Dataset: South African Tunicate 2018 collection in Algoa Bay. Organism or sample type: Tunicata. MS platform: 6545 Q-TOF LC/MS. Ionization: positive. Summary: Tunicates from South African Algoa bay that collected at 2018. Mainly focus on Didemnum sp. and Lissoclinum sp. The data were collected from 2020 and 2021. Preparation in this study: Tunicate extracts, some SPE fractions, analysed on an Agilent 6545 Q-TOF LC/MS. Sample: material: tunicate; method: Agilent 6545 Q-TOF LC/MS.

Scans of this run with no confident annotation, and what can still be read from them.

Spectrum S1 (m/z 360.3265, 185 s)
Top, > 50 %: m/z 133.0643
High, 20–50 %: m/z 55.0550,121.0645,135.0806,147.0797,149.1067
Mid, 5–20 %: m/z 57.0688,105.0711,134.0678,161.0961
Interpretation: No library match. Formula candidates: C24H42NO+ (score 0.80, explains 75%). The first would be C24H41NO as [M+H]+. Under C24H42NO+: peaks explained: 161.0961 C11H13O+, 147.0797 C10H11O+, 135.0806 C9H11O+, 133.0643 C9H9O+, 121.0645 C8H9O+, 57.0688 C4H9+, 55.0550 C4H7+.

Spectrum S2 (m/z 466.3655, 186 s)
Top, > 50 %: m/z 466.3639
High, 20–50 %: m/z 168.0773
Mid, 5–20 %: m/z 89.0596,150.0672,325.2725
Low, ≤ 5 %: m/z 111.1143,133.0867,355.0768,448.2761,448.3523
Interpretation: C24H53NO5P+; most likely C24H52NO5P as [M+H]+. No structure assigned. A better scan would help confirm this. Estimated probability 0.82.
Peak assignments: 168.0773 = C5H15NO3P+ | 448.3523 = C24H51NO4P+ (loss of H2O) | 466.3639 = precursor
Possible structures for C24H52NO5P [M+H]+ (probability): CCCCCCCCCCCCCCCCOCC(O)COP(=O)([O-])CC[N+](C)(C)C (in silico) (17%) | none of these (83%)

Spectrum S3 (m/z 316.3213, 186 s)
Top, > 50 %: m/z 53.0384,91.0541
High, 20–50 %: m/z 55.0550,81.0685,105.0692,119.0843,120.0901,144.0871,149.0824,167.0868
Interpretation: Ion formula probably C19H42NO2+. A better scan would help confirm this.

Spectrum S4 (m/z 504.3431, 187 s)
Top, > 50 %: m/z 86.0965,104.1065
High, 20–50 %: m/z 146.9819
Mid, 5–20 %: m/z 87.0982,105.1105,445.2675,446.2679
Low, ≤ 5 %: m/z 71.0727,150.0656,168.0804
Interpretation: Probably LPC O-16:0, C24H52NO6P, as [M+Na]+. Estimated probability 0.71.
Peak assignments: 86.0965 = C5H12N+ | 104.1065 = C5H14NO+ | 146.9819 = C2H5NaO4P+ | 445.2675 = C21H43NaO6P+ (loss of C3H9N)

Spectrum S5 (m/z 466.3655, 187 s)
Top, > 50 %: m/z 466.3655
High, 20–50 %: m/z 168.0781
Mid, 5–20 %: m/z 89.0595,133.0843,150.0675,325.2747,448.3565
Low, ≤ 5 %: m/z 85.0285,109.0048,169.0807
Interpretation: C24H53NO5P+; most likely C24H52NO5P as [M+H]+. No structure assigned. A better scan would help confirm this. Estimated probability 0.82.
Peak assignments: 85.0285 = C4H5O2+ | 109.0048 = C2H6O3P+ | 168.0781 = C5H15NO3P+ | 466.3655 = precursor
Possible structures for C24H52NO5P [M+H]+ (probability): CCCCCCCCCCCCCCCCOCC(O)COP(=O)([O-])CC[N+](C)(C)C (in silico) (17%) | none of these (83%)

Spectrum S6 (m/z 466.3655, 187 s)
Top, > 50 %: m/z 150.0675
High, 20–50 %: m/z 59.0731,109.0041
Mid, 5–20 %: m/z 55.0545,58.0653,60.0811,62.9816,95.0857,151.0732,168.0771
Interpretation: Ion formula probably C24H53NO5P+. A better scan would help confirm this. Estimated probability 0.87.
Peak assignments: 55.0545 = C4H7+ | 58.0653 = C3H8N+ | 60.0811 = C3H10N+ | 95.0857 = C7H11+ | 109.0041 = C2H6O3P+ | 168.0771 = C5H15NO3P+

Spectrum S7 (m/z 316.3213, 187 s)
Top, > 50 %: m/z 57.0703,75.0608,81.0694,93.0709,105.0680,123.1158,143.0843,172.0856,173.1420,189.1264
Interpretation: Ion formula probably C19H42NO2+.

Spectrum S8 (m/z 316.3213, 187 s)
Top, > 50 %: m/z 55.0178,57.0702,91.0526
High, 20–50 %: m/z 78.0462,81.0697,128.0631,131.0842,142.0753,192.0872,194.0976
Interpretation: Ion formula probably C19H42NO2+. A better scan would help confirm this.

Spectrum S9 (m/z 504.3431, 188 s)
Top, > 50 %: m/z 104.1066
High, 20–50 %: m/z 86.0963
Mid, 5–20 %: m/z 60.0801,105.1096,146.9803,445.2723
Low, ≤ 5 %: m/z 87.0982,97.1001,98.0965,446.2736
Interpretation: Probably LPC O-16:0, C24H52NO6P, as [M+Na]+. Estimated probability 0.72.
Peak assignments: 60.0801 = C3H10N+ | 86.0963 = C5H12N+ | 104.1066 = C5H14NO+

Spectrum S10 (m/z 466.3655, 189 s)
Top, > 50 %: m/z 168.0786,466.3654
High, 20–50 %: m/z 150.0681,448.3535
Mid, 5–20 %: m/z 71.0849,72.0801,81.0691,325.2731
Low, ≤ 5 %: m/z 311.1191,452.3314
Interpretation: C24H53NO5P+; most likely C24H52NO5P as [M+H]+. No structure assigned. A better scan would help confirm this. Estimated probability 0.82.
Peak assignments: 71.0849 = C5H11+ | 72.0801 = C4H10N+ | 81.0691 = C6H9+ | 168.0786 = C5H15NO3P+ | 448.3535 = C24H51NO4P+ (loss of H2O) | 466.3654 = precursor
Possible structures for C24H52NO5P [M+H]+ (probability): CCCCCCCCCCCCCCCCOCC(O)COP(=O)([O-])CC[N+](C)(C)C (in silico) (17%) | none of these (83%)

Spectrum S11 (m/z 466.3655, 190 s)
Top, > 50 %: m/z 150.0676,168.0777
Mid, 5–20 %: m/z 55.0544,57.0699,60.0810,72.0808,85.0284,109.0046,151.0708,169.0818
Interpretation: C24H53NO5P+; most likely C24H52NO5P as [M+H]+. No structure assigned. Estimated probability 0.85.
Peak assignments: 55.0544 = C4H7+ | 57.0699 = C4H9+ | 60.0810 = C3H10N+ | 72.0808 = C4H10N+ | 85.0284 = C4H5O2+ | 109.0046 = C2H6O3P+ | 168.0777 = C5H15NO3P+
Possible structures for C24H52NO5P [M+H]+ (probability): CCCCCCCCCCCCCCCCOCC(O)COP(=O)([O-])CC[N+](C)(C)C (in silico) (21%) | none of these (79%)

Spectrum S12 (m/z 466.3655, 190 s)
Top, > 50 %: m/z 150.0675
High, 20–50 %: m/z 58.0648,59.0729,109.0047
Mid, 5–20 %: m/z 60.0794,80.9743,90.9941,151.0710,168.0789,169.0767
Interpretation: Ion formula probably C24H53NO5P+. A better scan would help confirm this. Estimated probability 0.87.
Peak assignments: 58.0648 = C3H8N+ | 80.9743 = H2O3P+ | 109.0047 = C2H6O3P+

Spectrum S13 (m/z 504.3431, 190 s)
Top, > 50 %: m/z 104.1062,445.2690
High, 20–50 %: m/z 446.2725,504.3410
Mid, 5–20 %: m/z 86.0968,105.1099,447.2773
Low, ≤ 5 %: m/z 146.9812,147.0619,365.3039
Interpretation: A weak lead: LPC O-16:0, C24H52NO6P, [M+Na]+. Estimated probability 0.63.
Peak assignments: 86.0968 = C5H12N+ | 104.1062 = C5H14NO+ | 445.2690 = C21H43NaO6P+ (loss of C3H9N) | 504.3410 = precursor

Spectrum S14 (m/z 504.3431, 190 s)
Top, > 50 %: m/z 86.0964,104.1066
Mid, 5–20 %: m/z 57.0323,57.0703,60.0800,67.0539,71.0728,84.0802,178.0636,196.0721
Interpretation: Probably LPC O-16:0, C24H52NO6P, as [M+Na]+. Estimated probability 0.70.
Peak assignments: 57.0703 = C4H9+ | 60.0800 = C3H10N+ | 67.0539 = C5H7+ | 84.0802 = C5H10N+ | 86.0964 = C5H12N+ | 104.1066 = C5H14NO+

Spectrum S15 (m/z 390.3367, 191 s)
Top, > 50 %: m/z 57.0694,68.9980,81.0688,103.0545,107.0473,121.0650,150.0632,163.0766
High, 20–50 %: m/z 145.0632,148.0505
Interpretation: Ion formula probably C25H44NO2+. Estimated probability 0.82.
Peak assignments: 57.0694 = C4H9+ | 81.0688 = C6H9+ | 103.0545 = C8H7+ | 121.0650 = C8H9O+ | 148.0505 = C9H8O2+•

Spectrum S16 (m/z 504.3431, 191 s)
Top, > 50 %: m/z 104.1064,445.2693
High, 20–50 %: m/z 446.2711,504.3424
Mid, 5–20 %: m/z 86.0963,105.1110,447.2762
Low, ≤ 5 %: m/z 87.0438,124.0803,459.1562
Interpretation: A weak lead: LPC O-16:0, C24H52NO6P, [M+Na]+. Estimated probability 0.63.
Peak assignments: 86.0963 = C5H12N+ | 104.1064 = C5H14NO+ | 445.2693 = C21H43NaO6P+ (loss of C3H9N) | 504.3424 = precursor

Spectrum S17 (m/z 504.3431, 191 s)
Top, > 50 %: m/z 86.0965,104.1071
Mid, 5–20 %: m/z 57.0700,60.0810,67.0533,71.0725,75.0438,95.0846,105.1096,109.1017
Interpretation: Probably LPC O-16:0, C24H52NO6P, as [M+Na]+. Estimated probability 0.71.
Peak assignments: 57.0700 = C4H9+ | 60.0810 = C3H10N+ | 67.0533 = C5H7+ | 75.0438 = C3H7O2+ | 86.0965 = C5H12N+ | 95.0846 = C7H11+ | 104.1071 = C5H14NO+ | 109.1017 = C8H13+

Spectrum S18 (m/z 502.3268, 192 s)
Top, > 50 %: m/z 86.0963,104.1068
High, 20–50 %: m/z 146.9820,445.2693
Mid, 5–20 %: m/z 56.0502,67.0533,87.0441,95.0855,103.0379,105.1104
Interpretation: C24H50NNaO6P+; most likely C24H50NO6P as [M+Na]+. No structure assigned. Estimated probability 0.78.
Peak assignments: 56.0502 = C3H6N+ | 67.0533 = C5H7+ | 86.0963 = C5H12N+ | 87.0441 = C4H7O2+ | 95.0855 = C7H11+ | 103.0379 = C4H7O3+ | 104.1068 = C5H14NO+ | 146.9820 = C2H5NaO4P+ | 445.2693 = C21H43NaO6P+ (loss of C3H7N)
Possible structures for C24H50NO6P [M+Na]+ (probability): CCCCCCCCCCCCCCCC(=O)OCCCOP(=O)([O-])OCC[N+](C)(C)C (14%) | CCCCCCCCCCCCCCCC(=O)OC(C)COP(=O)([O-])OCC[N+](C)(C)C (7%) | none of these (79%)

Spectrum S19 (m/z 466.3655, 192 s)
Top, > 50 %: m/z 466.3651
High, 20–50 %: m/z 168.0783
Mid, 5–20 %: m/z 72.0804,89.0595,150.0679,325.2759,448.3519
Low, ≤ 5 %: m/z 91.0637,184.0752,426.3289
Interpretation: C24H53NO5P+; most likely C24H52NO5P as [M+H]+. No structure assigned. A better scan would help confirm this. Estimated probability 0.82.
Peak assignments: 72.0804 = C4H10N+ | 168.0783 = C5H15NO3P+ | 448.3519 = C24H51NO4P+ (loss of H2O) | 466.3651 = precursor
Possible structures for C24H52NO5P [M+H]+ (probability): CCCCCCCCCCCCCCCCOCC(O)COP(=O)([O-])CC[N+](C)(C)C (in silico) (17%) | none of these (83%)

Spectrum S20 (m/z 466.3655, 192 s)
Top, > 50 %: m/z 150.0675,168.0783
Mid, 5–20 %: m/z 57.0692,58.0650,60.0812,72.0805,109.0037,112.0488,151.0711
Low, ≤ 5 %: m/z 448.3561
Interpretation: C24H53NO5P+; most likely C24H52NO5P as [M+H]+. No structure assigned. Estimated probability 0.87.
Peak assignments: 57.0692 = C4H9+ | 58.0650 = C3H8N+ | 60.0812 = C3H10N+ | 72.0805 = C4H10N+ | 109.0037 = C2H6O3P+ | 168.0783 = C5H15NO3P+
Possible structures for C24H52NO5P [M+H]+ (probability): CCCCCCCCCCCCCCCCOCC(O)COP(=O)([O-])CC[N+](C)(C)C (in silico) (21%) | none of these (79%)

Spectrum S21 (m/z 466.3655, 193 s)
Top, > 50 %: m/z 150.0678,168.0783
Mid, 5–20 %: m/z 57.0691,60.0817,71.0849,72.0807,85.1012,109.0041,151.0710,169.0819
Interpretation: C24H53NO5P+; most likely C24H52NO5P as [M+H]+. No structure assigned. Estimated probability 0.85.
Peak assignments: 57.0691 = C4H9+ | 71.0849 = C5H11+ | 72.0807 = C4H10N+ | 85.1012 = C6H13+ | 109.0041 = C2H6O3P+ | 168.0783 = C5H15NO3P+
Possible structures for C24H52NO5P [M+H]+ (probability): CCCCCCCCCCCCCCCCOCC(O)COP(=O)([O-])CC[N+](C)(C)C (in silico) (21%) | none of these (79%)

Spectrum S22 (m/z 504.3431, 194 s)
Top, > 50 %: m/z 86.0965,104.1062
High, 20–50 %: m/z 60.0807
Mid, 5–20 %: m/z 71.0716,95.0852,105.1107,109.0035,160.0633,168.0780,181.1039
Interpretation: A weak lead: LPC O-16:0, C24H52NO6P, [M+Na]+. A better scan would help confirm this. Estimated probability 0.52.
Peak assignments: 60.0807 = C3H10N+ | 86.0965 = C5H12N+ | 95.0852 = C7H11+ | 104.1062 = C5H14NO+

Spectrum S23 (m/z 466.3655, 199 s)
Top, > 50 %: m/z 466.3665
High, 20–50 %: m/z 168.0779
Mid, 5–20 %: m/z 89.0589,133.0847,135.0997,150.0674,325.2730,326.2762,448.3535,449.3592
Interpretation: C24H53NO5P+; most likely C24H52NO5P as [M+H]+. No structure assigned. A better scan would help confirm this. Estimated probability 0.81.
Peak assignments: 168.0779 = C5H15NO3P+ | 448.3535 = C24H51NO4P+ (loss of H2O) | 466.3665 = precursor
Possible structures for C24H52NO5P [M+H]+ (probability): CCCCCCCCCCCCCCCCOCC(O)COP(=O)([O-])CC[N+](C)(C)C (in silico) (17%) | none of these (83%)

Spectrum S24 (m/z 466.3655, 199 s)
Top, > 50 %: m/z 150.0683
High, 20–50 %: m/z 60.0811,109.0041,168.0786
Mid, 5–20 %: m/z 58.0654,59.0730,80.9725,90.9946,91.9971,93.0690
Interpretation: C24H53NO5P+; most likely C24H52NO5P as [M+H]+. No structure assigned. A better scan would help confirm this. Estimated probability 0.82.
Peak assignments: 58.0654 = C3H8N+ | 60.0811 = C3H10N+ | 80.9725 = H2O3P+ | 93.0690 = C7H9+ | 109.0041 = C2H6O3P+ | 168.0786 = C5H15NO3P+
Possible structures for C24H52NO5P [M+H]+ (probability): CCCCCCCCCCCCCCCCOCC(O)COP(=O)([O-])CC[N+](C)(C)C (in silico) (17%) | none of these (83%)

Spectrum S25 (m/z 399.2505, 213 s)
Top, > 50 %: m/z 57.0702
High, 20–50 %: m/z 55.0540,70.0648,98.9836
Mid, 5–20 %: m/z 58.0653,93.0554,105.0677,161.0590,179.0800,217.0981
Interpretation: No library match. Formula: undetermined. Low-mass fragments fit 70.0648 C4H8N+, 58.0653 C3H8N+, 57.0702 C4H9+, 55.0540 C4H7+. Commonly read as 70.0648 (proline immonium), though other structures fit.

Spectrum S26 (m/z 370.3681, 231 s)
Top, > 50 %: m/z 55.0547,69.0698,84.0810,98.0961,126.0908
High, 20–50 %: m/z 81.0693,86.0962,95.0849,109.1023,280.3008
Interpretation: Ion formula probably C23H48NO2+. Estimated probability 0.61.
Peak assignments: 55.0547 = C4H7+ | 69.0698 = C5H9+ | 81.0693 = C6H9+ | 84.0810 = C5H10N+ | 86.0962 = C5H12N+ | 95.0849 = C7H11+ | 98.0961 = C6H12N+ | 126.0908 = C7H12NO+

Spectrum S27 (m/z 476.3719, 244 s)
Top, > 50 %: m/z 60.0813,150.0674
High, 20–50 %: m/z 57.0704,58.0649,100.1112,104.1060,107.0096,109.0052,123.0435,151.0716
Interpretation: Ion formula probably C27H51NNaO4+. This ion alone may not settle the call. Estimated probability 0.67.
Peak assignments: 57.0704 = C4H9+ | 58.0649 = C3H8N+ | 60.0813 = C3H10N+ | 100.1112 = C6H14N+ | 104.1060 = C5H14NO+ | 107.0096 = C4H4NaO2+ | 123.0435 = C7H7O2+ | 150.0674 = C9H10O2+•

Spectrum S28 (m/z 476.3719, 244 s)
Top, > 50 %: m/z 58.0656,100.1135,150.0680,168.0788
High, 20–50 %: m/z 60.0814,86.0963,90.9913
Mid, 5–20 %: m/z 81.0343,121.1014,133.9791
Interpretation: Ion formula probably C27H51NNaO4+. This ion alone may not settle the call. Estimated probability 0.67.
Peak assignments: 58.0656 = C3H8N+ | 60.0814 = C3H10N+ | 86.0963 = C5H12N+ | 121.1014 = C9H13+

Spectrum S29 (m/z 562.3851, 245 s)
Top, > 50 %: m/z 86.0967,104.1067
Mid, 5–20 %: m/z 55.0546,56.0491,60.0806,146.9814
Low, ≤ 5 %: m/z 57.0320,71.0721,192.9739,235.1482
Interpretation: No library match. Formula: undetermined. Low-mass fragments fit 104.1067 C5H14NO+, 86.0967 C5H12N+, 60.0806 C3H10N+, 56.0491 C3H6N+, 55.0546 C4H7+. Commonly read as 104.1067 (choline), though other structures fit.

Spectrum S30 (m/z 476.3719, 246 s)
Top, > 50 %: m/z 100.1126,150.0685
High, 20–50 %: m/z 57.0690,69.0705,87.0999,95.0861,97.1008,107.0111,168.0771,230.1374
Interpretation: The ion is C27H51NNaO4+. Class: Fatty Acyls. This ion alone may not settle the call. Estimated probability 0.92.
Peak assignments: 57.0690 = C4H9+ | 69.0705 = C5H9+ | 95.0861 = C7H11+ | 97.1008 = C7H13+ | 100.1126 = C6H14N+ | 230.1374 = C11H20NO4+

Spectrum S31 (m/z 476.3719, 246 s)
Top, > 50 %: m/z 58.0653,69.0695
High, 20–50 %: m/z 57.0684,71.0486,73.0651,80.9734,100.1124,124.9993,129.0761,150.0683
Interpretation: Probably CAR 20:1, C27H51NO4, as [M+Na]+. This ion alone may not settle the call. Estimated probability 0.81.
Peak assignments: 58.0653 = C3H8N+ | 69.0695 = C5H9+ | 71.0486 = C4H7O+ | 73.0651 = C4H9O+ | 100.1124 = C6H14N+

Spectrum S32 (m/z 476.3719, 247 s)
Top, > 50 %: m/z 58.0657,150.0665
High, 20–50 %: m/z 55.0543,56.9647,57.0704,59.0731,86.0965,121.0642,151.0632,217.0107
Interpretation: Probably CAR 20:1, C27H51NO4, as [M+Na]+. This ion alone may not settle the call. Estimated probability 0.78.
Peak assignments: 55.0543 = C4H7+ | 57.0704 = C4H9+ | 58.0657 = C3H8N+ | 86.0965 = C5H12N+ | 121.0642 = C8H9O+ | 150.0665 = C9H10O2+• | 151.0632 = C8H9NO2+•

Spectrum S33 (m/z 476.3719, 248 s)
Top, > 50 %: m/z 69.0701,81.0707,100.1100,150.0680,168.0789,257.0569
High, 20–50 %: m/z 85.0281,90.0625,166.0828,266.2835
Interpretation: Ion formula probably C27H51NNaO4+. This ion alone may not settle the call.

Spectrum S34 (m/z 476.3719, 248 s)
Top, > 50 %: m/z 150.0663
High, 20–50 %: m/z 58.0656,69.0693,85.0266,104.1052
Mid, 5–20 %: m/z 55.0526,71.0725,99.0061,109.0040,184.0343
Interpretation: Ion formula probably C27H51NNaO4+. This ion alone may not settle the call. Estimated probability 0.78.
Peak assignments: 58.0656 = C3H8N+ | 69.0693 = C5H9+ | 85.0266 = C2H6NaO2+ | 150.0663 = C9H10O2+•
